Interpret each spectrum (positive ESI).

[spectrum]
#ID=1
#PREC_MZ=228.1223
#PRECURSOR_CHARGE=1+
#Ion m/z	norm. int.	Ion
65.954	3
70.065	16	C4H8N+
72.081	5	C4H10N+
72.983	3
81.874	3
84.044	3
86.096	5	C5H12N+
94.065	4
95.049	4	C6H7O+
110.060	6	C6H8NO+
112.075	4	C6H10NO+
122.060	34	C7H8NO+
136.076	6	C8H10NO+ loss of C3H8O3
138.090	4	C8H12NO+ loss of C3H6O3
140.070	100	C7H10NO2+ loss of C4H8O2
142.086	5	C7H12NO2+ loss of C4H6O2
154.086	19	C8H12NO2+ loss of C3H6O2
164.107	4
166.086	5	C9H12NO2+ loss of C2H6O2
192.102	4	C11H14NO2+ loss of 2 H2O
210.076	16
210.111	17	C11H16NO3+ loss of H2O
228.123	38	C11H18NO4+ (precursor)
Assignment: Likely formula C11H17NO4 ([M+H]+, ion C11H18NO4+). (p = 0.74). Observed at 35 s.

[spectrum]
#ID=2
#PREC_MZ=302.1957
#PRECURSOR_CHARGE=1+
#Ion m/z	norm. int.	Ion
50.010	5
61.080	5
62.061	6	C2H8NO+
84.081	12	C5H10N+ tetrahydropyridinium (piperidine type)
85.065	7	C5H9O+
86.009	6
86.097	7	C5H12N+
123.116	7	C9H15+
145.050	23	C6H9O4+ (*CCOC(=O)CCC(=O)O)
162.076	27	C6H12NO4+
202.107	94	C9H16NO4+
259.301	7
274.120	13
290.133	7
292.947	7
302.195	100	C15H28NO5+ (precursor)
Assignment: [M+H]+ of C15H27NO5, probably CC1(C)CC(O)CC(C)(C)N1CCOC(=O)CCC(=O)O. (p = 0.71). Observed at 30 s.
Ranked candidates for C15H27NO5 [M+H]+: CC1(C)CC(O)CC(C)(C)N1CCOC(=O)CCC(=O)O (71%); other (29%)

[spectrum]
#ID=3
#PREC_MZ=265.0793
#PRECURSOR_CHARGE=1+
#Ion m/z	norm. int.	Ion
70.065	3
72.894	3
73.011	7
86.097	5	C5H12N+
96.044	4	C5H6NO+
111.043	4	C6H7O2+
122.072	4
127.016	3
139.036	7	C5H8NaO3+
149.032	87	C5H6N2NaO2+
150.077	26
160.121	3
162.938	3
166.073	8
190.089	5
200.128	7
203.222	4
228.123	18
229.127	7
244.805	3
246.133	31
247.109	3
247.137	7
265.079	100	C10H14N2NaO5+ (precursor)
Assignment: [M+Na]+ of C10H14N2O5; best candidate, uncertain: Thymidine, Cc1cn(C2CC(O)C(CO)O2)c(=O)[nH]c1=O. Likely class: Pyrimidine nucleosides. (p = 0.51). Observed at 29 s.
Ranked candidates for C10H14N2O5 [M+Na]+: Thymidine, Cc1cn(C2CC(O)C(CO)O2)c(=O)[nH]c1=O (51%); Cc1cn(C2OCC(O)C2CO)c(=O)nc1O (7%); other (42%)

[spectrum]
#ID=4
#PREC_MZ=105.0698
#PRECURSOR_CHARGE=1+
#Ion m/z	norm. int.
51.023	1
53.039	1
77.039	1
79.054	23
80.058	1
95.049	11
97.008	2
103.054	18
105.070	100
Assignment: The ion is C8H9+. Observed at 37 s.

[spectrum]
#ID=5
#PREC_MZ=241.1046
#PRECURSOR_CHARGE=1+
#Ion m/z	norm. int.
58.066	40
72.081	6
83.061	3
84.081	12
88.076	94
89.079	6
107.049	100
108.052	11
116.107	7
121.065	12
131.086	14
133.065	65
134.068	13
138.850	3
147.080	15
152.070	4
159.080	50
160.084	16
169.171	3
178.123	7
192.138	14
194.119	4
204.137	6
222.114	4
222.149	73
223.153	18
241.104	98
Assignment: Low-mass fragments fit 131.086 C10H11+, 88.076 C4H10NO+, 84.081 C5H10N+, 72.081 C4H10N+, 58.066 C3H8N+. Observed at 29 s.

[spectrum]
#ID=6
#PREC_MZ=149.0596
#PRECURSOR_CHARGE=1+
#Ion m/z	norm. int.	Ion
56.965	9
65.039	13	C5H5+ loss of C4H4O2
71.930	9
72.938	5
79.054	34	C6H7+ loss of C3H2O2
81.070	6
84.044	32
89.940	27
91.054	12	C7H7+ loss of C2H2O2
93.070	21	C7H9+ loss of C2O2
94.065	14
95.049	10	C6H7O+ loss of C3H2O
97.008	10
99.003	14
102.055	11
103.054	100	C8H7+ loss of CH2O2
105.070	6	C8H9+ loss of CO2
106.065	7
107.049	54	C7H7O+ loss of C2H2O
107.950	37
112.121	6
121.028	20	C7H5O2+ loss of C2H4
121.065	36	C8H9O+ loss of CO
121.101	6
122.019	51
122.060	26
125.961	36
130.029	11
130.050	8
130.966	51
131.049	46	C9H7O+ loss of H2O
131.085	11
132.004	10
133.064	11
146.979	6
149.060	84	C9H9O2+ (precursor)
Assignment: Likely formula C9H8O2 ([M+H]+, ion C9H9O2+). (p = 0.83). Observed at 30 s.

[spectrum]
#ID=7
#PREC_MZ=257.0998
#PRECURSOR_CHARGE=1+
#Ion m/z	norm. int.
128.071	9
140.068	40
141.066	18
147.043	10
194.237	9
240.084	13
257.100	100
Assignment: Low-mass fragments fit 141.066 C6H9N2O2+, 128.071 C6H10NO2+. Observed at 28 s.

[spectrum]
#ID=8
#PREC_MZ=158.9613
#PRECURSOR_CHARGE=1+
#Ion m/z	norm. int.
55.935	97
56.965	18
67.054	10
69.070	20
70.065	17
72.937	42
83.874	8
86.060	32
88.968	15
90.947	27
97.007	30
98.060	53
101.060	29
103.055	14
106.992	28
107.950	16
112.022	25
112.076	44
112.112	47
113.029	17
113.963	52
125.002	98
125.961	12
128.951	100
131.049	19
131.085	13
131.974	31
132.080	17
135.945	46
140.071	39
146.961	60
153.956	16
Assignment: Probably not a sample metabolite as such: iron adduct ion, FeC3H5NO3+. (p = 0.97). Observed at 32 s.

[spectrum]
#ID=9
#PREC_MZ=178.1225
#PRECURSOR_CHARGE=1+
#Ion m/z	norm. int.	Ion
56.965	8
58.066	11	C3H8N+
84.081	6	C5H10N+ loss of C6H6O
89.876	6
91.054	24	C7H7+ loss of C4H9NO
95.086	7	C7H11+ loss of C4H5NO
107.049	11	C7H7O+ loss of C4H9N
119.049	32	C8H7O+ loss of C3H9N
121.065	25	C8H9O+ loss of C3H7N
123.044	9
132.080	8	C9H10N+ loss of C2H6O
133.065	26	C9H9O+ loss of C2H7N
136.076	8	C8H10NO+ loss of C3H6
137.059	10
151.075	11
154.942	14
160.076	12
161.096	63	C11H13O+ loss of NH3
162.099	7
172.952	45
178.122	100	C11H16NO+ (precursor)
Assignment: Likely formula C11H15NO ([M+H]+, ion C11H16NO+). (p = 0.88). Observed at 34 s.

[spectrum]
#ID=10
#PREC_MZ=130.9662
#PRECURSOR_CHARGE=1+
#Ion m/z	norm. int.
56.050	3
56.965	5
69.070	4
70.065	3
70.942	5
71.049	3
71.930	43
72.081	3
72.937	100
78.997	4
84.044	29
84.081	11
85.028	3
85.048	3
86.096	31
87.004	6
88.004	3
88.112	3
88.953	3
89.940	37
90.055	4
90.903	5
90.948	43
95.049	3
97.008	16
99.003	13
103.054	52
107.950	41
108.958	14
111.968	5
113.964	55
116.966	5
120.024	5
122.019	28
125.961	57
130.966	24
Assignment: Likely inorganic or metal-containing ion. (p = 0.80). Observed at 31 s.

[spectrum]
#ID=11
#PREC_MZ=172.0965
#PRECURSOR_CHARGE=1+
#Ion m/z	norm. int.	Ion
55.055	9	C4H7+
70.065	11	C4H8N+
71.049	9	C4H7O+
72.081	24	C4H10N+
81.070	15	C6H9+ loss of C2H5NO3
83.049	8	C5H7O+ loss of C3H7NO2
84.081	29	C5H10N+ loss of C3H4O3
86.096	26	C5H12N+ loss of C3H2O3
91.054	11	C7H7+ loss of CH7NO3
95.049	17	C6H7O+ loss of C2H7NO2
98.060	18	C5H8NO+ loss of C3H6O2
100.076	9	C5H10NO+ loss of C3H4O2
108.081	21	C7H10N+ loss of CH2O2 + H2O
109.064	40	C7H9O+ loss of CH5NO2
110.060	39	C6H8NO+ loss of C2H6O2
111.080	10	C7H11O+ loss of CH3NO2
112.075	25	C6H10NO+ loss of C2H4O2
113.059	8	C6H9O2+ loss of C2H5NO
114.091	30	C6H12NO+ loss of C2H2O2
124.076	26	C7H10NO+ loss of CH4O2
125.059	11	C7H9O2+ loss of CH5NO
126.055	9	C6H8NO2+ loss of C2H6O
126.091	42	C7H12NO+ loss of CH2O2
130.966	10
131.118	15
136.076	45	C8H10NO+ loss of 2 H2O
137.060	42	C8H9O2+ loss of H2O + NH3
148.977	36
150.014	19
153.065	10
154.049	8
154.086	100	C8H12NO2+ loss of H2O
154.122	9
155.070	70	C8H11O3+ loss of NH3
156.138	12
172.097	71	C8H14NO3+ (precursor)
Assignment: Likely formula C8H13NO3 ([M+H]+, ion C8H14NO3+). (p = 0.74). Observed at 27 s.

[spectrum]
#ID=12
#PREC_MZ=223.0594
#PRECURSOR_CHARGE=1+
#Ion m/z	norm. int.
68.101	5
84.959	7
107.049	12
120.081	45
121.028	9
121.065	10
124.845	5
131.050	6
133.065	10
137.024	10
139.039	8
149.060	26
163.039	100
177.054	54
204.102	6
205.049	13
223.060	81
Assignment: Losses from the precursor: H2O to 205.049, CH2O2 to 177.054, C2H4O2 to 163.039, C2H2O3 to 149.060. Low-mass fragments fit 139.039 C7H7O3+, 121.065 C8H9O+, 121.028 C7H5O2+, 107.049 C7H7O+. Observed at 32 s.

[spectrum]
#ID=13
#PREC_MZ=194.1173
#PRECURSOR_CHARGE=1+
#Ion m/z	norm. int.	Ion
58.066	14	C3H8N+
84.960	4
107.049	3	C7H7O+ loss of C4H9NO
107.086	2
131.048	2
132.998	1
135.044	48	C8H7O2+ loss of C3H9N
149.059	2	C9H9O2+ loss of C2H7N
176.071	2
176.106	2
188.925	3
194.117	100	C11H16NO2+ (precursor)
Assignment: [M]+ of C11H16NO2; best candidate, uncertain: (4-carboxyphenyl)methyl-trimethylazanium, C[N+](C)(C)Cc1ccc(C(=O)O)cc1. (p = 0.56). Observed at 33 s.
Ranked candidates for C11H16NO2 [M]+: (4-carboxyphenyl)methyl-trimethylazanium, C[N+](C)(C)Cc1ccc(C(=O)O)cc1 (56%); (3-carboxyphenyl)methyl-trimethylazanium, C[N+](C)(C)Cc1cccc(C(=O)O)c1 (6%); other (38%)

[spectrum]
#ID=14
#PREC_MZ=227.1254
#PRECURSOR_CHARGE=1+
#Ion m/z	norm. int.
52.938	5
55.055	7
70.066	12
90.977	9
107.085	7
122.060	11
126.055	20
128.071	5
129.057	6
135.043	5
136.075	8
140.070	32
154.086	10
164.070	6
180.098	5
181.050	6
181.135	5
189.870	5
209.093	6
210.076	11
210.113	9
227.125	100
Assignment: Low-mass fragments fit 154.086 C8H12NO2+, 70.066 C4H8N+, 55.055 C4H7+. Observed at 36 s.

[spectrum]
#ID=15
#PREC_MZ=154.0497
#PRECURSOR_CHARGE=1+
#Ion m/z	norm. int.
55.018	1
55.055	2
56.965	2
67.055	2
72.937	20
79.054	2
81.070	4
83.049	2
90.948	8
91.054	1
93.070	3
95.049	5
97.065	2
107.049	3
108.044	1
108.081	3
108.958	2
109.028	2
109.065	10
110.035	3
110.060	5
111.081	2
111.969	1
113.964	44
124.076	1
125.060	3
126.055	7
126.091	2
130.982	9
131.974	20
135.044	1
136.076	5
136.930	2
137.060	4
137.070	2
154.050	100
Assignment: Likely inorganic or metal-containing ion. This scan alone may not settle the call. (p = 0.78). Observed at 32 s.

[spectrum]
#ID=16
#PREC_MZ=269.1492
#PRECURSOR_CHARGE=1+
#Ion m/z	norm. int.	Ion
52.034	5
55.055	13	C4H7+
55.927	6
61.891	6
69.045	18	C3H5N2+
101.060	11	C5H9O2+
121.065	15	C8H9O+
132.117	7
155.043	8
164.856	7
169.097	29	C8H13N2O2+
177.055	7	C10H9O3+ loss of C3H12N2O
190.200	8
224.056	14
252.123	19	C13H18NO4+ loss of NH3
269.150	100	C13H21N2O4+ (precursor)
Assignment: Likely formula C13H20N2O4 ([M+H]+, ion C13H21N2O4+). (p = 0.72). Observed at 29 s.

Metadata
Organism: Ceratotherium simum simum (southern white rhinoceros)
Mass spectrometer: Q Exactive
Sample metadata: sex: male; method: C18 reverse phase, positive ESI, Q Exactive; material: feces; health: healthy; extract: methanol-water (1:1)
Dataset: SD Zoo - Rhino fecal samples 2019
